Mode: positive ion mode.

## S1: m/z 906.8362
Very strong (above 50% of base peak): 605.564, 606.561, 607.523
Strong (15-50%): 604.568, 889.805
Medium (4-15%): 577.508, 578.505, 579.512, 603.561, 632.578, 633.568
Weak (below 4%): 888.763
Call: Best ion formula, uncertain: C57H110NO6+. The selected precursor is its M+2 isotope peak. Elutes at 28.6 min.

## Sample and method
Sample origin: Homo sapiens
Mass spectrometer: LTQ Velos ETD
Sample: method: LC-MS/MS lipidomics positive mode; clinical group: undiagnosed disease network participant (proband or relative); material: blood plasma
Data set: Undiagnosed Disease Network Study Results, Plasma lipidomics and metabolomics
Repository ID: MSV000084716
